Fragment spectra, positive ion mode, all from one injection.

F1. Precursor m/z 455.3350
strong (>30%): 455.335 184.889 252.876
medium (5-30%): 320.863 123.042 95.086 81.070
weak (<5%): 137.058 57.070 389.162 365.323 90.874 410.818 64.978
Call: Tentative composition C24H48NaO6+. This scan alone may not settle the call. Much of the strong signal is not assigned to this ion. tR 406 s.

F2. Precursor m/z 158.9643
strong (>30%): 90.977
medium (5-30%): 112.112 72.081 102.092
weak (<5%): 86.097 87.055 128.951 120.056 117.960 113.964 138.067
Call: Reads as inorganic or metal-containing ion. This scan alone may not settle the call. tR 406 s.

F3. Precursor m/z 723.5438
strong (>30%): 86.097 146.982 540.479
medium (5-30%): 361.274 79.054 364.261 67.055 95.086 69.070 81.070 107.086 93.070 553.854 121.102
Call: Likely the lipid SM 34:2;O2 (C39H77N2O6P, [M+Na]+). tR 408 s.
Peaks: 67.055 = C5H7+; 69.070 = C5H9+; 79.054 = C6H7+; 81.070 = C6H9+; 86.097 = C5H12N+; 93.070 = C7H9+; 95.086 = C7H11+; 107.086 = C8H11+; 121.102 = C9H13+; 146.982 = C2H5NaO4P+; 540.479 = C36H62NO2+ (loss of C3H15NNaO4P)

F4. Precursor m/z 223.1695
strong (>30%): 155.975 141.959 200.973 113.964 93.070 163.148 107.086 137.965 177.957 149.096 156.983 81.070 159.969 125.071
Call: Tentative composition C14H23O2+. Much of the strong signal is not assigned to this ion. tR 408 s.

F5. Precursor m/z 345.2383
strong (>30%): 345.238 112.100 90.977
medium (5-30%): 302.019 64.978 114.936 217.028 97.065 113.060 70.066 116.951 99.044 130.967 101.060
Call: Fragments with one fitting formula: 113.060 C6H9O2+, 101.060 C5H9O2+, 99.044 C5H7O2+, 97.065 C6H9O+, 70.066 C4H8N+. tR 408 s.

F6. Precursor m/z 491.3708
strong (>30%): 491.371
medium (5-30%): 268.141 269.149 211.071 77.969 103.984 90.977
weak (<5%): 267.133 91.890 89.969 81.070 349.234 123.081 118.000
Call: Fragments with one fitting formula: 123.081 C8H11O+, 81.070 C6H9+. tR 411 s.

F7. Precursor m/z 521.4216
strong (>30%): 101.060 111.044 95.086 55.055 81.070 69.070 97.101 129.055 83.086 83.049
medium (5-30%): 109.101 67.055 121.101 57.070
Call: Candidate ion formulas, none certain: C32H57O5+ (100% of fragment height). If right, neutral C32H56O5, [M+H]+. Assuming C32H57O5+: assigned ions: 129.055 C6H9O3+, 121.101 C9H13+, 111.044 C6H7O2+, 109.101 C8H13+, 101.060 C5H9O2+, 97.101 C7H13+, 95.086 C7H11+, 83.086 C6H11+, 83.049 C5H7O+, 81.070 C6H9+, 69.070 C5H9+, 67.055 C5H7+, 57.070 C4H9+, 55.055 C4H7+. tR 411 s.

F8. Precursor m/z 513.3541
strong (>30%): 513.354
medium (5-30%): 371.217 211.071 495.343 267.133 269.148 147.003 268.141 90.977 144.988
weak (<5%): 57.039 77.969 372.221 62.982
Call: Tentative composition C27H49N2O7+. This scan alone may not settle the call. tR 413 s.

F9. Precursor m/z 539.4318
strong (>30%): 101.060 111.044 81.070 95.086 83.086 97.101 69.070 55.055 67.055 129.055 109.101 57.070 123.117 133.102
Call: Tentative composition C32H59O6+. This ion alone may not settle the call. tR 413 s.
Peaks: 55.055 = C4H7+; 57.070 = C4H9+; 67.055 = C5H7+; 69.070 = C5H9+; 81.070 = C6H9+; 83.086 = C6H11+; 95.086 = C7H11+; 97.101 = C7H13+; 101.060 = C5H9O2+; 109.101 = C8H13+; 111.044 = C6H7O2+; 123.117 = C9H15+; 129.055 = C6H9O3+; 133.102 = C10H13+

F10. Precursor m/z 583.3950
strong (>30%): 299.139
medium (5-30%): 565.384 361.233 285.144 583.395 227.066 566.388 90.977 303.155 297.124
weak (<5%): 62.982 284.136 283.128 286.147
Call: Neutral losses: H2O to 565.384. tR 413 s.

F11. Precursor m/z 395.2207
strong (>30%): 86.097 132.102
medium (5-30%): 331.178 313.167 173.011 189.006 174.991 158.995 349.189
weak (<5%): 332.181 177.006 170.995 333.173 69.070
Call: Fragments with one fitting formula: 132.102 C6H14NO2+, 86.097 C5H12N+. tR 414 s.

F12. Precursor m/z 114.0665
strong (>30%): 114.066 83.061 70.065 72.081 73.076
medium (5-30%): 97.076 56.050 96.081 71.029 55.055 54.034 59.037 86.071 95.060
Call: Tentative composition C4H8N3O+. The call may need more than this one scan. tR 415 s.

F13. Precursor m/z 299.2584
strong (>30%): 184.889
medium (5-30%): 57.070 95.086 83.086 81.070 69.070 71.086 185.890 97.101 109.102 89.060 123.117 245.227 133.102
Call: The ion is C18H35O3+. tR 418 s.
Peaks: 57.070 = C4H9+; 69.070 = C5H9+; 71.086 = C5H11+; 81.070 = C6H9+; 83.086 = C6H11+; 95.086 = C7H11+; 97.101 = C7H13+; 109.102 = C8H13+ (loss of C10H22O3); 123.117 = C9H15+ (loss of C9H20O3); 133.102 = C10H13+ (loss of C8H22O3); 245.227 = C18H29+ (loss of 3 H2O)

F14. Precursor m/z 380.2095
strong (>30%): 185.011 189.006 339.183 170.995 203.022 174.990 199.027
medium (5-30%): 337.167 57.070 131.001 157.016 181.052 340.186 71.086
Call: Reads as metal adduct ion. tR 418 s.

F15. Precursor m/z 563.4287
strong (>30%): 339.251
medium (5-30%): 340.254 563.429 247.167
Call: Tentative composition C32H60NaO6+. tR 418 s.
Peaks: 247.167 = C14H24NaO2+; 339.251 = C18H36NaO4+; 563.429 = C32H60NaO6+ (precursor)

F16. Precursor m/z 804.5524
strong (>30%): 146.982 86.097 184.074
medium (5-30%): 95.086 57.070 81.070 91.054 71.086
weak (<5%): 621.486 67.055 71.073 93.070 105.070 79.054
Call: C44H80NNaO8P+; most likely C44H80NO8P as [M+Na]+. No structure assigned. Class: Glycerophospholipids. tR 419 s.
Peaks: 57.070 = C4H9+; 67.055 = C5H7+; 71.086 = C5H11+; 81.070 = C6H9+; 86.097 = C5H12N+; 91.054 = C7H7+; 93.070 = C7H9+; 95.086 = C7H11+; 105.070 = C8H9+; 146.982 = C2H5NaO4P+

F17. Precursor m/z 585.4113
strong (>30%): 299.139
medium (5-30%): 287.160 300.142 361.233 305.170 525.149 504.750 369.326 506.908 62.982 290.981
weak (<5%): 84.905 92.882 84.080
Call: Tentative composition C31H57N2O8+. This scan alone may not settle the call. tR 424 s.
Peaks: 287.160 = C13H23N2O5+; 299.139 = C17H19N2O3+; 361.233 = C17H33N2O6+

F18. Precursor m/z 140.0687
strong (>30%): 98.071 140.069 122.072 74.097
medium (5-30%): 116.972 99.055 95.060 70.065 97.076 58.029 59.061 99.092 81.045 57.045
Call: Fragments with one fitting formula: 99.055 C4H7N2O+, 98.071 C4H8N3+, 95.060 C5H7N2+, 81.045 C4H5N2+, 70.065 C4H8N+, 59.061 C2H7N2+, 58.029 C2H4NO+. tR 424 s.

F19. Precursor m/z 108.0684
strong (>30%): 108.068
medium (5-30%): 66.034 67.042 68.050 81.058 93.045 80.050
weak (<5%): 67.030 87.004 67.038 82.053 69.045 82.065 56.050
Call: Neutral losses: HCN to 81.058. Fragments with one fitting formula: 93.045 C5H5N2+, 80.050 C5H6N+, 69.045 C3H5N2+, 68.050 C4H6N+, 67.030 C3H3N2+, 66.034 C4H4N+. tR 430 s.

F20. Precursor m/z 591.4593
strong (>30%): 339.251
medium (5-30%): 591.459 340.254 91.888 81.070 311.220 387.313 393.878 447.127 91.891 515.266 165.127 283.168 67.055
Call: Fragments with one fitting formula: 81.070 C6H9+, 67.055 C5H7+. tR 436 s.

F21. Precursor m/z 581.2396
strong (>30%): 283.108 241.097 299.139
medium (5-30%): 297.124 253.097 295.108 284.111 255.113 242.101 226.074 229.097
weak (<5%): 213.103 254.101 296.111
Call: No annotation. tR 437 s.

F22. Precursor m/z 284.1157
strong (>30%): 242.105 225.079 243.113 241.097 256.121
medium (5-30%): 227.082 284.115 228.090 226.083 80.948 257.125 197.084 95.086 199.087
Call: Tentative composition C14H14N5O2+. This scan alone may not settle the call. tR 437 s.

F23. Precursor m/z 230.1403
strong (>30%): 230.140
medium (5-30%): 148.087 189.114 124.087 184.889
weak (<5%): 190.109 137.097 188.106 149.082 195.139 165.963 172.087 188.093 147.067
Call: Tentative composition C12H16N5+. tR 438 s.
Peaks: 124.087 = C6H10N3+ (loss of C6H6N2); 147.067 = C7H7N4+ (loss of C5H9N); 148.087 = C8H10N3+ (loss of C4H6N2); 149.082 = C7H9N4+ (loss of C5H7N); 172.087 = C10H10N3+ (loss of C2H6N2); 188.093 = C9H10N5+ (loss of C3H6); 188.106 = C10H12N4+•; 189.114 = C10H13N4+ (loss of C2H3N); 190.109 = C9H12N5+ (loss of C3H4); 230.140 = C12H16N5+ (precursor)

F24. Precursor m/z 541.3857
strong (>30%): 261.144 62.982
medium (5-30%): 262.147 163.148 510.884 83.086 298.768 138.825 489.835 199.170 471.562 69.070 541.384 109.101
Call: Fragments with one fitting formula: 163.148 C12H19+, 109.101 C8H13+, 83.086 C6H11+, 69.070 C5H9+. tR 442 s.

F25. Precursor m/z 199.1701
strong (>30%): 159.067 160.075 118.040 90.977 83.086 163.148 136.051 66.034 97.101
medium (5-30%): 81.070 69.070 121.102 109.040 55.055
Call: The ion is C12H23O2+. Much of the strong signal is not assigned to this ion. tR 442 s.

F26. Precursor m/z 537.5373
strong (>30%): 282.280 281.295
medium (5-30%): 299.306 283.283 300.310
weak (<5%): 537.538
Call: [M+H]+ of C34H68N2O2; a weak lead is N-[2-(hexadecanoylamino)ethyl]hexadecanamide, CCCCCCCCCCCCCCCC(=O)NCCNC(=O)CCCCCCCCCCCCCCC or something close to it. Class: Fatty Acyls. tR 443 s.
Possible structures for C34H68N2O2 [M+H]+ (probability): N-[2-(hexadecanoylamino)ethyl]hexadecanamide, CCCCCCCCCCCCCCCC(=O)NCCNC(=O)CCCCCCCCCCCCCCC 68%; not listed 32%
Peaks: 281.295 = C18H37N2+; 282.280 = C18H36NO+; 299.306 = C18H39N2O+; 537.538 = C34H69N2O2+ (precursor)

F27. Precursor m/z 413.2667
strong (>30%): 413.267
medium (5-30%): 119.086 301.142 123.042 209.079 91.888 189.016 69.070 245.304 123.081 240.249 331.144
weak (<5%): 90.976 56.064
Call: C24H38NaO4+; most likely C24H38O4 as [M+Na]+. No structure assigned. Class: Benzene and substituted derivatives. tR 446 s.
Possible structures for C24H38O4 [M+Na]+ (probability): Diisooctyl phthalate, CC(C)CCCCCOC(=O)c1ccccc1C(=O)OCCCCCC(C)C 13%; Dioctyl Phthalate, CCCCCCCCOC(=O)c1ccccc1C(=O)OCCCCCCCC 11%; not listed 76%
Peaks: 69.070 = C5H9+; 119.086 = C9H11+; 123.042 = C5H8NaO2+; 123.081 = C8H11O+; 189.016 = C8H6NaO4+; 209.079 = C9H14NaO4+; 301.142 = C16H22NaO4+ (loss of C8H16); 413.267 = C24H38NaO4+ (precursor)

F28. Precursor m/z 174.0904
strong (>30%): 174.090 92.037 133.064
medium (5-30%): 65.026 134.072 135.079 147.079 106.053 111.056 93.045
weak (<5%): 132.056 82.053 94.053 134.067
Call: Neutral losses: HCN to 147.079. Fragments with one fitting formula: 134.072 C7H8N3+, 132.056 C7H6N3+. tR 449 s.

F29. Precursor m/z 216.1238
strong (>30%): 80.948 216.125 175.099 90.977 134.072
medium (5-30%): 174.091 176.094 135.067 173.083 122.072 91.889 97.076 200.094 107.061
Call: Tentative composition C11H14N5+. This scan alone may not settle the call. tR 449 s.
Peaks: 97.076 = C5H9N2+ (loss of C6H5N3); 107.061 = C6H7N2+ (loss of C5H7N3); 122.072 = C6H8N3+ (loss of C5H6N2); 134.072 = C7H8N3+ (loss of C4H6N2); 135.067 = C6H7N4+ (loss of C5H7N); 173.083 = C9H9N4+ (loss of C2H5N); 174.091 = C9H10N4+•; 175.099 = C9H11N4+ (loss of C2H3N); 176.094 = C8H10N5+ (loss of C3H4); 200.094 = C10H10N5+ (loss of CH4); 216.125 = C11H14N5+ (precursor)

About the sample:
Sample origin: Homo sapiens
MS platform: Q Exactive
Study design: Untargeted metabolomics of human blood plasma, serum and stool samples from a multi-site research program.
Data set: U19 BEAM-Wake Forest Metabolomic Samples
